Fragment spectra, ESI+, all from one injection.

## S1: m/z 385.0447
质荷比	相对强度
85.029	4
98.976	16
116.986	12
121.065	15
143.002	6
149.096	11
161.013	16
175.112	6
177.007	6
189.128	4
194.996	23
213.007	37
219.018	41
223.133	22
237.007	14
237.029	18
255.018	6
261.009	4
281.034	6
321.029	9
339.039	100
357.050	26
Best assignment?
Reads as metal adduct ion. tR 86 s.

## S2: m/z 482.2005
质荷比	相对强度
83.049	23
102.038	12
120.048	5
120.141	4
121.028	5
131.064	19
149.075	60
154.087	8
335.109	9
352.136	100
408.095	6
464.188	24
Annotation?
Ion C19H36N3O7S2+, likely [M+H]+ of C19H35N3O7S2; structure open. tR 121 s.
Assigned peaks: 464.188 C19H34N3O6S2+ loss of H2O; 352.136 C13H26N3O4S2+ loss of C6H10O3; 335.109 C13H23N2O4S2+ loss of C6H13NO3; 154.087 C8H12NO2+; 149.075 C5H13N2OS+; 131.064 C5H11N2S+; 121.028 C7H5O2+; 120.048 C4H10NOS+; 102.038 C4H8NS+; 83.049 C5H7O+

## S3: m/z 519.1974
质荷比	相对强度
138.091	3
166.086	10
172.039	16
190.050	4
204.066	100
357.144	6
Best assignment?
Best ion formula, uncertain: C25H31N2O10+. Another ion of the same compound would help confirm this. tR 138 s.
Assigned peaks: 357.144 C19H21N2O5+ loss of C6H10O5; 204.066 C11H10NO3+; 172.039 C10H6NO2+; 166.086 C9H12NO2+

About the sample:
Source: Cucumis melo (melon)
Instrument: Q Exactive
Time: 5 days
Material: leaves
Treatment: Bacillus subtilis triple mutant alone
Project: bacterized leaves
